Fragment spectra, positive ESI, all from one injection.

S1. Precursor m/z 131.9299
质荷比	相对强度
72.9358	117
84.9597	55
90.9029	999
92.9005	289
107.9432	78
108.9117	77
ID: Reads as inorganic or metal-containing ion. (p = 0.80). tR 735 s.

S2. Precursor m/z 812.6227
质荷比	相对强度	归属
120.9652	20
146.9825	50
184.0738	999
185.0766	64
207.9988	198
603.5330	27
604.5425	27
605.5496	34
626.5149	25
627.5285	51
628.5394	22
629.5516	100	C41H73O4+ loss of C5H14NO4P
630.5535	34
631.5639	57
750.5108	27
809.5848	55
810.5231	21
810.6005	33
ID: Likely formula C46H86NO8P ([M+H]+, ion C46H87NO8P+). Class: Glycerophospholipids. (p = 0.74). tR 542 s.

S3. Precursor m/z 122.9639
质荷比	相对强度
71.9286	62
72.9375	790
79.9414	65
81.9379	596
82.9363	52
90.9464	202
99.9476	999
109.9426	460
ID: Reads as inorganic or metal-containing ion. (p = 0.80). tR 746 s.

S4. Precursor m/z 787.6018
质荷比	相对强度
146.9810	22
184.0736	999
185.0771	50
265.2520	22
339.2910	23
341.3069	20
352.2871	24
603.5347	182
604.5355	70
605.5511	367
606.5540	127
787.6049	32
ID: Best ion formula, uncertain: C44H85NO8P+. Class: Glycerophospholipids. The selected precursor is its M+1 isotope peak. (p = 0.88). tR 517 s.

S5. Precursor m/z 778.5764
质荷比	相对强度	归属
86.0959	27
95.0863	26
109.1012	26
121.1013	24
125.0000	40
146.9819	331
184.0738	999
185.0773	36
337.2738	92	C21H37O3+
338.2775	24
339.2911	34
387.2900	94	C25H39O3+
388.2933	31
575.5034	52	C37H67O4+
577.5159	57
578.5197	24
591.5353	153	C38H71O4+ loss of C7H10NO3P
592.5340	71	C37H70NO4+ loss of C8H11O3P
597.4873	103
598.4981	35
599.5012	106
600.5043	39
637.5594	29
641.5884	32
721.4786	119
722.4791	31
723.4935	137
724.4943	27
ID: Likely formula C45H80NO7P ([M+H]+, ion C45H81NO7P+). (p = 0.70). tR 571 s.

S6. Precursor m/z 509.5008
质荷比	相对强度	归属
82.9457	21
198.8613	23
226.2159	158	C14H28NO+
227.2125	22
243.2463	40
253.2664	57	C16H33N2+
254.2491	877	C16H32NO+
255.2513	174
256.2614	45
271.2747	131	C16H35N2O+
272.2759	41
281.2974	115	C18H37N2+
282.2797	999	C18H36NO+
283.2834	209
284.2876	27
299.3055	158	C18H39N2O+
309.3304	34
310.3114	194	C20H40NO+ loss of C12H25NO
311.3145	23
327.3322	21
437.2591	23
507.3276	39
ID: [M+H]+ of C32H64N2O2; a weak lead is N-[2-(tetradecanoylamino)ethyl]hexadecanamide, CCCCCCCCCCCCCCCC(=O)NCCNC(=O)CCCCCCCCCCCCC or something close to it. Class: Fatty Acyls. (p = 0.50). tR 635 s.
Chance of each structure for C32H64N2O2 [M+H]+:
- N-[2-(tetradecanoylamino)ethyl]hexadecanamide, CCCCCCCCCCCCCCCC(=O)NCCNC(=O)CCCCCCCCCCCCC, p=0.50
- something else, p=0.50

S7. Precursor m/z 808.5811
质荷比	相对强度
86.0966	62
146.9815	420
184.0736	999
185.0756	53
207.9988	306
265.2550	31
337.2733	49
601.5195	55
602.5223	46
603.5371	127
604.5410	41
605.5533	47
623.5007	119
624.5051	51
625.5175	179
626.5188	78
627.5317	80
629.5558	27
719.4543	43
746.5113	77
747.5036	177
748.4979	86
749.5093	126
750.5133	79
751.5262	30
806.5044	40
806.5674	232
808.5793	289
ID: Losses from the precursor: C3H9N to 749.5093. Formula: undetermined. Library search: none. tR 586 s.

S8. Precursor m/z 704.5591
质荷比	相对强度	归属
184.0735	999
185.0779	60
308.2970	23
339.2863	41
563.5389	257	C37H71O3+ loss of C2H8NO4P
564.5413	104
ID: Best ion formula, uncertain: C39H79NO7P+. Class: Glycerophospholipids. (p = 0.87). tR 531 s.

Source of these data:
Instrument: maXis
Run type: blank
Data set: SEED - Saliva Metabolomics
Repository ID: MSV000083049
